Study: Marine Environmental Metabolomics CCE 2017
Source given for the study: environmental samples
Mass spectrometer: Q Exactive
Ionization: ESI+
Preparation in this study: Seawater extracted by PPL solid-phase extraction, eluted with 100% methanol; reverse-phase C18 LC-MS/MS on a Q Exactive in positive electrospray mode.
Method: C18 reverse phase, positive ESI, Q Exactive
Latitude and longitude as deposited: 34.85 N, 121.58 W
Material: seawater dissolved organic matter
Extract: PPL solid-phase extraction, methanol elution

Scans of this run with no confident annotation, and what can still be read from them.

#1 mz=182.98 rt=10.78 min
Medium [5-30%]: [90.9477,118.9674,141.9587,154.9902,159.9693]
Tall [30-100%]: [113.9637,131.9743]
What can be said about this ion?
Reads as inorganic or metal-containing ion. (p = 0.80)

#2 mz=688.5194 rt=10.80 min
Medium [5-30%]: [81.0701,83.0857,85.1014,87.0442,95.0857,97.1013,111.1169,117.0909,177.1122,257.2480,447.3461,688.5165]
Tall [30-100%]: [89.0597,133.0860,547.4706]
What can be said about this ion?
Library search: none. Formula: undetermined. Small ions: 133.0860 C6H13O3+, 117.0909 C6H13O2+, 111.1169 C8H15+, 97.1013 C7H13+, 95.0857 C7H11+, 89.0597 C4H9O2+, 87.0442 C4H7O2+, 85.1014 C6H13+, 83.0857 C6H11+, 81.0701 C6H9+. Possible markers: 133.0860 (polyethylene glycol unit), 89.0597 (polyethylene glycol unit).

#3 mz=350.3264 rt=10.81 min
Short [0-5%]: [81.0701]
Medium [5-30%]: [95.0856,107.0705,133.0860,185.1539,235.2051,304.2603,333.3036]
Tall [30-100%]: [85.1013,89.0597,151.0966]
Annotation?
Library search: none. Formula: undetermined. Small ions: 151.0966 C6H15O4+, 133.0860 C6H13O3+, 107.0705 C4H11O3+, 95.0856 C7H11+, 89.0597 C4H9O2+, 85.1013 C6H13+. Possible markers: 133.0860 (polyethylene glycol unit), 89.0597 (polyethylene glycol unit).

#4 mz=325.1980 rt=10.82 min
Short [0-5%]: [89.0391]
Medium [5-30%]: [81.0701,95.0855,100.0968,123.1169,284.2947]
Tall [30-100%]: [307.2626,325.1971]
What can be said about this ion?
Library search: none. Formula: undetermined. Small ions: 123.1169 C9H15+, 95.0855 C7H11+, 89.0391 C7H5+, 81.0701 C6H9+.

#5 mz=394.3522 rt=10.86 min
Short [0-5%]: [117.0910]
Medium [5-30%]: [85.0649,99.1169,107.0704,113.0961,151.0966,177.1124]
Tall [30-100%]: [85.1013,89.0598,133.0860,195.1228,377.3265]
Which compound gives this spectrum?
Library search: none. Formula: undetermined. Small ions: 151.0966 C6H15O4+, 133.0860 C6H13O3+, 113.0961 C7H13O+, 107.0704 C4H11O3+, 99.1169 C7H15+, 89.0598 C4H9O2+, 85.1013 C6H13+, 85.0649 C5H9O+. Possible markers: 133.0860 (polyethylene glycol unit), 89.0598 (polyethylene glycol unit).

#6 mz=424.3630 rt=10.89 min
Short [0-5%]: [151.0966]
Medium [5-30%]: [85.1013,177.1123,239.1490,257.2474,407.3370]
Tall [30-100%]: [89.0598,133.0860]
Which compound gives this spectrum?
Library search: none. Formula: undetermined. Small ions: 133.0860 C6H13O3+, 89.0598 C4H9O2+, 85.1013 C6H13+. Possible markers: 133.0860 (polyethylene glycol unit), 89.0598 (polyethylene glycol unit).

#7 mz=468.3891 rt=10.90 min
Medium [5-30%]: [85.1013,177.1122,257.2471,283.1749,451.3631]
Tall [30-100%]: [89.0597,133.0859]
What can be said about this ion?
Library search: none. Formula: undetermined. Small ions: 133.0859 C6H13O3+, 89.0597 C4H9O2+, 85.1013 C6H13+. Possible markers: 133.0859 (polyethylene glycol unit), 89.0597 (polyethylene glycol unit).

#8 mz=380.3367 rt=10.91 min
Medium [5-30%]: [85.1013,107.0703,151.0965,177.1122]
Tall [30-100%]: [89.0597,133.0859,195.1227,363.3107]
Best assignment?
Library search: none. Formula: undetermined. Small ions: 151.0965 C6H15O4+, 133.0859 C6H13O3+, 107.0703 C4H11O3+, 89.0597 C4H9O2+, 85.1013 C6H13+. Possible markers: 133.0859 (polyethylene glycol unit), 89.0597 (polyethylene glycol unit).
